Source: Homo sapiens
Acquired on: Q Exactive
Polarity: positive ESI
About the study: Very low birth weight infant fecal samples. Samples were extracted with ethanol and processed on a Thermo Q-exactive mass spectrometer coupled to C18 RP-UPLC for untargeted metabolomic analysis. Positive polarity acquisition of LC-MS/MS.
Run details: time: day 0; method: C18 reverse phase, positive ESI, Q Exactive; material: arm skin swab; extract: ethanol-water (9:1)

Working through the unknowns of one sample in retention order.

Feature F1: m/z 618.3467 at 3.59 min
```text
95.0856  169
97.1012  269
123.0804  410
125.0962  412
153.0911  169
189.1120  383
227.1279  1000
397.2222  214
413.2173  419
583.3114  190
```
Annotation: Candidate ion formulas, none certain: C30H52NO12+ 0.17. Losses from the precursor: H2O + NH3 to 583.3114. By mass alone: 97.1012 C7H13+, 95.0856 C7H11+.

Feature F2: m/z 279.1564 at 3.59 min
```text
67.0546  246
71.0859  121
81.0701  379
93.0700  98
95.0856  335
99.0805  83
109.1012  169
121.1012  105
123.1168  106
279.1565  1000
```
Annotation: Tentative composition C14H24NaO4+. (p = 0.59).
Peaks: m/z 279.1565 C14H24NaO4+ precursor; m/z 123.1168 C9H15+; m/z 121.1012 C9H13+; m/z 109.1012 C8H13+; m/z 99.0805 C6H11O+; m/z 95.0856 C7H11+; m/z 93.0700 C7H9+; m/z 81.0701 C6H9+; m/z 71.0859 C5H11+; m/z 67.0546 C5H7+

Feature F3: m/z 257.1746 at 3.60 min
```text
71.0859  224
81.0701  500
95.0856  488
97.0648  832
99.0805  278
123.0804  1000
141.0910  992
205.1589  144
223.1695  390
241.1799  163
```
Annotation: Ion C14H25O4+, likely [M+H]+ of C14H24O4; structure open. (p = 0.81).
Peaks: m/z 141.0910 C8H13O2+; m/z 123.0804 C8H11O+; m/z 99.0805 C6H11O+; m/z 97.0648 C6H9O+; m/z 95.0856 C7H11+; m/z 81.0701 C6H9+; m/z 71.0859 C5H11+

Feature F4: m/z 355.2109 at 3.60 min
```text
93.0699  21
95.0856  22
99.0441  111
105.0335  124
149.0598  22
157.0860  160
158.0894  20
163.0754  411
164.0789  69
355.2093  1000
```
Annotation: Tentative composition C19H31O6+. A better scan would help confirm this. (p = 0.81).
Peaks: m/z 355.2093 C19H31O6+ precursor; m/z 163.0754 C10H11O2+; m/z 157.0860 C8H13O3+; m/z 149.0598 C9H9O2+; m/z 105.0335 C7H5O+; m/z 99.0441 C5H7O2+; m/z 95.0856 C7H11+; m/z 93.0699 C7H9+

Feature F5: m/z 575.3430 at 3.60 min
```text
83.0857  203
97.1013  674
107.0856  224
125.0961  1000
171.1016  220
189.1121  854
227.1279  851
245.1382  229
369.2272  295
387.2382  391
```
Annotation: Tentative composition C29H51O11+.
Peaks: m/z 387.2382 C20H35O7+; m/z 369.2272 C20H33O6+; m/z 245.1382 C12H21O5+; m/z 227.1279 C12H19O4+; m/z 189.1121 C9H17O4+; m/z 171.1016 C9H15O3+; m/z 125.0961 C8H13O+; m/z 107.0856 C8H11+; m/z 97.1013 C7H13+; m/z 83.0857 C6H11+

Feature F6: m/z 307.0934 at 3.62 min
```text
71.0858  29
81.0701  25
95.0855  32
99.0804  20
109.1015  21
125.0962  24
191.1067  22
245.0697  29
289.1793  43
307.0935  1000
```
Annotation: Ion C17H16NaO4+, likely [M+Na]+ of C17H16O4; structure open. (p = 0.74).
Peaks: m/z 307.0935 C17H16NaO4+ precursor; m/z 99.0804 C6H11O+; m/z 95.0855 C7H11+; m/z 81.0701 C6H9+; m/z 71.0858 C5H11+

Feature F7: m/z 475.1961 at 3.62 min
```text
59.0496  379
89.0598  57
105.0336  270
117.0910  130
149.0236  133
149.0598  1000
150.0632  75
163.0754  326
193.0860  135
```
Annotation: Tentative composition C25H31O9+. A better scan would help confirm this. (p = 0.76).
Peaks: m/z 193.0860 C11H13O3+; m/z 163.0754 C10H11O2+; m/z 149.0598 C9H9O2+; m/z 149.0236 C8H5O3+; m/z 117.0910 C6H13O2+; m/z 105.0336 C7H5O+; m/z 89.0598 C4H9O2+; m/z 59.0496 C3H7O+

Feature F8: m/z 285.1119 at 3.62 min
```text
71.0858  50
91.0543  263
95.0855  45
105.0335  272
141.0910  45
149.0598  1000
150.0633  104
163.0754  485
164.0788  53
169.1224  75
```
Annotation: Tentatively 2-(2-phenylacetyl)oxyethyl benzoate, O=C(Cc1ccccc1)OCCOC(=O)c1ccccc1 (C17H16O4, [M+H]+). Class: Benzene and substituted derivatives. (p = 0.52).
Peaks: m/z 163.0754 C10H11O2+; m/z 149.0598 C9H9O2+; m/z 105.0335 C7H5O+; m/z 95.0855 C7H11+; m/z 91.0543 C7H7+; m/z 71.0858 C5H11+
Ranked candidates for C17H16O4 [M+H]+: 2-(2-phenylacetyl)oxyethyl benzoate, O=C(Cc1ccccc1)OCCOC(=O)c1ccccc1 (0.52); none of these (0.48)

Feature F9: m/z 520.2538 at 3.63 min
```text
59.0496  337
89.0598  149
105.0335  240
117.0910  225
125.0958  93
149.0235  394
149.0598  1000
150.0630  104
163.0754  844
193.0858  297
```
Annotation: Tentative composition C27H38NO9+. (p = 0.56).
Peaks: m/z 193.0858 C11H13O3+; m/z 163.0754 C10H11O2+; m/z 149.0598 C9H9O2+; m/z 149.0235 C8H5O3+; m/z 125.0958 C8H13O+; m/z 117.0910 C6H13O2+; m/z 105.0335 C7H5O+; m/z 89.0598 C4H9O2+; m/z 59.0496 C3H7O+

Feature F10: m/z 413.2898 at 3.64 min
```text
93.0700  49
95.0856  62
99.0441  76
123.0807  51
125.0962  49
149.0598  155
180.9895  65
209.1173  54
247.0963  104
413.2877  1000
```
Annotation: Tentative composition C23H41O6+. A better scan would help confirm this. (p = 0.72).
Peaks: m/z 413.2877 C23H41O6+ precursor; m/z 209.1173 C12H17O3+; m/z 149.0598 C9H9O2+; m/z 125.0962 C8H13O+; m/z 123.0807 C8H11O+; m/z 99.0441 C5H7O2+; m/z 95.0856 C7H11+; m/z 93.0700 C7H9+

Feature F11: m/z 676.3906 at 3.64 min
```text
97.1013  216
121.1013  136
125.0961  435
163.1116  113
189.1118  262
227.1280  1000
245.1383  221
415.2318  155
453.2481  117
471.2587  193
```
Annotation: Candidate ion formulas, none certain: C33H58NO13+ 0.20. By mass alone: 121.1013 C9H13+, 97.1013 C7H13+.

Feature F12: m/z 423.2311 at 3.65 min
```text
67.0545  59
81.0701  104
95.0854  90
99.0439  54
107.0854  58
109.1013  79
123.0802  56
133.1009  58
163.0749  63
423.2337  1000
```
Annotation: Candidate ion formulas, none certain: C30H31O2+ 0.39; C23H36O5P+ 0.13. By mass alone: 133.1009 C10H13+, 109.1013 C8H13+, 107.0854 C8H11+, 95.0854 C7H11+, 81.0701 C6H9+, 67.0545 C5H7+.

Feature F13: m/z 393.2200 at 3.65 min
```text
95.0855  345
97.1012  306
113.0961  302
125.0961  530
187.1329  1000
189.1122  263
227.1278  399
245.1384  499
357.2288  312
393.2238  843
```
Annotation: By mass alone: 97.1012 C7H13+, 95.0855 C7H11+.

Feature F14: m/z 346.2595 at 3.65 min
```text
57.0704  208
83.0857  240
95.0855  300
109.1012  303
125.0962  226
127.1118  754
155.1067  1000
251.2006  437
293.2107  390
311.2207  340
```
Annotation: Ion C18H36NO5+, likely [M+NH4]+ of C18H32O5; structure open. (p = 0.82).
Peaks: m/z 311.2207 C18H31O4+ (H2O + NH3 lost); m/z 293.2107 C18H29O3+ (2 H2O + NH3 lost); m/z 251.2006 C16H27O2+ (C2H9NO3 lost); m/z 155.1067 C9H15O2+; m/z 127.1118 C8H15O+; m/z 125.0962 C8H13O+; m/z 109.1012 C8H13+; m/z 95.0855 C7H11+; m/z 83.0857 C6H11+; m/z 57.0704 C4H9+

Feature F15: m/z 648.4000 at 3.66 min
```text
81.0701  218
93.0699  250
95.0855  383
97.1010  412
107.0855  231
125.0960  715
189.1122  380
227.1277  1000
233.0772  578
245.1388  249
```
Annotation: Tentative composition C32H58NO12+. A better scan would help confirm this. (p = 0.72).
Peaks: m/z 245.1388 C12H21O5+; m/z 227.1277 C12H19O4+; m/z 189.1122 C9H17O4+; m/z 125.0960 C8H13O+; m/z 107.0855 C8H11+; m/z 97.1010 C7H13+; m/z 95.0855 C7H11+; m/z 93.0699 C7H9+; m/z 81.0701 C6H9+

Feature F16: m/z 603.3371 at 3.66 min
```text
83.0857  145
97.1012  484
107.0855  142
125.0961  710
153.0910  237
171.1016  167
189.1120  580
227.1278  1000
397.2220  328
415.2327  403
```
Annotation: Tentative composition C30H51O12+.
Peaks: m/z 415.2327 C21H35O8+; m/z 397.2220 C21H33O7+; m/z 227.1278 C12H19O4+; m/z 189.1120 C9H17O4+; m/z 171.1016 C9H15O3+; m/z 153.0910 C9H13O2+; m/z 125.0961 C8H13O+; m/z 107.0855 C8H11+; m/z 97.1012 C7H13+; m/z 83.0857 C6H11+

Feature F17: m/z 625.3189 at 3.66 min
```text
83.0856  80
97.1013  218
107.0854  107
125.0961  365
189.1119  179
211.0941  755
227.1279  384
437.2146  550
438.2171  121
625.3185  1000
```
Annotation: Tentative composition C30H50NaO12+.
Peaks: m/z 625.3185 C30H50NaO12+ precursor; m/z 227.1279 C12H19O4+; m/z 211.0941 C9H16NaO4+; m/z 189.1119 C9H17O4+; m/z 125.0961 C8H13O+; m/z 107.0854 C8H11+; m/z 97.1013 C7H13+; m/z 83.0856 C6H11+

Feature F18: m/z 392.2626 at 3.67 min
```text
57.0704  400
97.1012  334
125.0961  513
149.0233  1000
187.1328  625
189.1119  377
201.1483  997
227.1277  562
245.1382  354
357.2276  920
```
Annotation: Tentative composition C19H38NO7+.
Peaks: m/z 357.2276 C19H33O6+ (H2O + NH3 lost); m/z 245.1382 C12H21O5+; m/z 201.1483 C11H21O3+; m/z 189.1119 C9H17O4+; m/z 187.1328 C10H19O3+; m/z 149.0233 C8H5O3+; m/z 125.0961 C8H13O+; m/z 97.1012 C7H13+; m/z 57.0704 C4H9+

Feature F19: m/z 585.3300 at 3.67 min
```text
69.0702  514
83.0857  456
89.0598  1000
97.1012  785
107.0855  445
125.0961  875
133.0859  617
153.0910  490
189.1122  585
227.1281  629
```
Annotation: Tentative composition C30H49O11+.
Peaks: m/z 227.1281 C12H19O4+; m/z 189.1122 C9H17O4+; m/z 153.0910 C9H13O2+; m/z 133.0859 C6H13O3+; m/z 125.0961 C8H13O+; m/z 107.0855 C8H11+; m/z 97.1012 C7H13+; m/z 89.0598 C4H9O2+; m/z 83.0857 C6H11+; m/z 69.0702 C5H9+

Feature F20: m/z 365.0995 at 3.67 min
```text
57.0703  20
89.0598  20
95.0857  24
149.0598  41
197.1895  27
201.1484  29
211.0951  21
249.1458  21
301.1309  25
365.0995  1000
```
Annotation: Ion C19H18NaO6+, likely [M+Na]+ of C19H18O6; structure open. A better scan would help confirm this. (p = 0.72).
Peaks: m/z 365.0995 C19H18NaO6+ precursor; m/z 149.0598 C9H9O2+; m/z 95.0857 C7H11+; m/z 89.0598 C4H9O2+; m/z 57.0703 C4H9+

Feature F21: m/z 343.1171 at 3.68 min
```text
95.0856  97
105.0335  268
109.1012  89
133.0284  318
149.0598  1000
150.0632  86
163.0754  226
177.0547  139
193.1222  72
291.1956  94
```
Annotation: Ion C19H19O6+, likely [M+H]+ of C19H18O6; structure open. (p = 0.89).
Peaks: m/z 177.0547 C10H9O3+; m/z 163.0754 C10H11O2+; m/z 149.0598 C9H9O2+; m/z 133.0284 C8H5O2+; m/z 109.1012 C8H13+; m/z 105.0335 C7H5O+; m/z 95.0856 C7H11+
Ranked candidates for C19H18O6 [M+H]+: 2-[2-(2-oxo-2-phenylacetyl)oxyethoxy]ethyl benzoate, O=C(OCCOCCOC(=O)c1ccccc1)C(=O)c1ccccc1 (0.25); [3-(2-benzoyloxyethoxy)-3-oxopropyl] benzoate, O=C(CCOC(=O)c1ccccc1)OCCOC(=O)c1ccccc1 (0.04); none of these (0.71)

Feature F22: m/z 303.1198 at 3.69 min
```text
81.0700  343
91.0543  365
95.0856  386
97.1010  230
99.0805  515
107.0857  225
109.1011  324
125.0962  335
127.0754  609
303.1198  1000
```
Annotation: Tentative composition C15H20NaO5+. (p = 0.56).
Peaks: m/z 303.1198 C15H20NaO5+ precursor; m/z 127.0754 C7H11O2+; m/z 125.0962 C8H13O+; m/z 109.1011 C8H13+; m/z 107.0857 C8H11+; m/z 99.0805 C6H11O+; m/z 97.1010 C7H13+; m/z 95.0856 C7H11+; m/z 91.0543 C7H7+; m/z 81.0700 C6H9+

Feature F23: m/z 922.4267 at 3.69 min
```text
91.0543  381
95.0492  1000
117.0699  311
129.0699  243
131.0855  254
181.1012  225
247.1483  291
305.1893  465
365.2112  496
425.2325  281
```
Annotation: By mass alone: 131.0855 C10H11+, 129.0699 C10H9+, 117.0699 C9H9+, 91.0543 C7H7+. Commonly read as 91.0543 (benzyl or tropylium), though other structures fit.

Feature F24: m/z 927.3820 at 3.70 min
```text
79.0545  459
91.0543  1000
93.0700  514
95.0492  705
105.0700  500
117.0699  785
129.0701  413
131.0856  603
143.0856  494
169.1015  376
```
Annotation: By mass alone: 169.1015 C13H13+, 143.0856 C11H11+, 131.0856 C10H11+, 129.0701 C10H9+, 117.0699 C9H9+, 105.0700 C8H9+, 93.0700 C7H9+, 91.0543 C7H7+, 79.0545 C6H7+. Commonly read as 91.0543 (benzyl or tropylium), though other structures fit.

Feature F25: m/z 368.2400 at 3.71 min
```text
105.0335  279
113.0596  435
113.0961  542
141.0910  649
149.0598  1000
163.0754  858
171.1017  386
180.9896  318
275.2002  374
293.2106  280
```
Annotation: No confident match or formula.

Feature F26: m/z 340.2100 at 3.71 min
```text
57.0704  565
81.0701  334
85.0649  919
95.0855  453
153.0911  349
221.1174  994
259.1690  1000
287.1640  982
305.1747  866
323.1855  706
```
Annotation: Ion C18H30NO5+, likely [M+NH4]+ of C18H26O5; structure open. A better scan would help confirm this. (p = 0.89).
Peaks: m/z 323.1855 C18H27O5+ (NH3 lost); m/z 305.1747 C18H25O4+ (H2O + NH3 lost); m/z 287.1640 C18H23O3+ (2 H2O + NH3 lost); m/z 259.1690 C17H23O2+ (CH7NO3 lost); m/z 221.1174 C13H17O3+; m/z 153.0911 C9H13O2+; m/z 95.0855 C7H11+; m/z 85.0649 C5H9O+; m/z 81.0701 C6H9+; m/z 57.0704 C4H9+

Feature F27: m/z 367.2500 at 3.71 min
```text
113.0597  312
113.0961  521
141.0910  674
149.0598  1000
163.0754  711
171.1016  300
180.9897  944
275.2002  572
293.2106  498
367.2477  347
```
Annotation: Ion C21H35O5+, likely [M+H]+ of C21H34O5; structure open. A better scan would help confirm this. (p = 0.76).
Peaks: m/z 367.2477 C21H35O5+ precursor; m/z 293.2106 C18H29O3+ (C3H6O2 lost); m/z 275.2002 C18H27O2+ (C3H8O3 lost); m/z 171.1016 C9H15O3+; m/z 163.0754 C10H11O2+; m/z 149.0598 C9H9O2+; m/z 141.0910 C8H13O2+; m/z 113.0961 C7H13O+; m/z 113.0597 C6H9O2+

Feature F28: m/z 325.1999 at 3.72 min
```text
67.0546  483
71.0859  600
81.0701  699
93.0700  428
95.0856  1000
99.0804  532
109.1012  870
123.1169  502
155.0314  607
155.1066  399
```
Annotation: Tentative composition C18H29O5+. A better scan would help confirm this. (p = 0.80).
Peaks: m/z 155.1066 C9H15O2+; m/z 123.1169 C9H15+; m/z 109.1012 C8H13+; m/z 99.0804 C6H11O+; m/z 95.0856 C7H11+; m/z 93.0700 C7H9+; m/z 81.0701 C6H9+; m/z 71.0859 C5H11+; m/z 67.0546 C5H7+

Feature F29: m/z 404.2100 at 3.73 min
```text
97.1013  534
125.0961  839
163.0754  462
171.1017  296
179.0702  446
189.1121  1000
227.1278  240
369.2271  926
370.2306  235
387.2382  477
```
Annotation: By mass alone: 97.1013 C7H13+.

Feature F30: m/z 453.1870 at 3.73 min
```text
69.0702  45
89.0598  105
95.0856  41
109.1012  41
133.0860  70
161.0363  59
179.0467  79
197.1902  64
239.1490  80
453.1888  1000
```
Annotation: Ion C24H30NaO7+, likely [M+Na]+ of C24H30O7; structure open. This ion alone may not settle the call. (p = 0.90).
Peaks: m/z 453.1888 C24H30NaO7+ precursor; m/z 239.1490 C10H23O6+; m/z 197.1902 C13H25O+; m/z 179.0467 C11H8NaO+; m/z 109.1012 C8H13+; m/z 95.0856 C7H11+; m/z 69.0702 C5H9+

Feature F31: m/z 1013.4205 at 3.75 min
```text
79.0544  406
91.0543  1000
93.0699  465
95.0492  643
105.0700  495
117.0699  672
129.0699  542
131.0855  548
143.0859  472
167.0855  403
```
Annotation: By mass alone: 143.0859 C11H11+, 131.0855 C10H11+, 129.0699 C10H9+, 117.0699 C9H9+, 105.0700 C8H9+, 93.0699 C7H9+, 91.0543 C7H7+, 79.0544 C6H7+. Commonly read as 91.0543 (benzyl or tropylium), though other structures fit.

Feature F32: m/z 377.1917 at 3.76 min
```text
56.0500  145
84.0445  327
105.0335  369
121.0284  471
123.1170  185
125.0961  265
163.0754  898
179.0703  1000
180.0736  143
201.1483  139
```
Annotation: By mass alone: 123.1170 C9H15+, 84.0445 C4H6NO+, 56.0500 C3H6N+. Commonly read as 84.0445 (glutamate or glutamine fragment), though other structures fit.

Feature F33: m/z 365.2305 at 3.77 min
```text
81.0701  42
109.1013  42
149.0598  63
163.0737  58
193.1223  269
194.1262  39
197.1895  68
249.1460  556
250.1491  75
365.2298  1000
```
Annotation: Tentative composition C21H33O5+. A better scan would help confirm this.

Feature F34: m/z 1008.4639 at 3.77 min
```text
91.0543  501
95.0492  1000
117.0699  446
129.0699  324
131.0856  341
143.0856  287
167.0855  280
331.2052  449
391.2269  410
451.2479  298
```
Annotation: By mass alone: 143.0856 C11H11+, 131.0856 C10H11+, 129.0699 C10H9+, 117.0699 C9H9+, 91.0543 C7H7+. Commonly read as 91.0543 (benzyl or tropylium), though other structures fit.
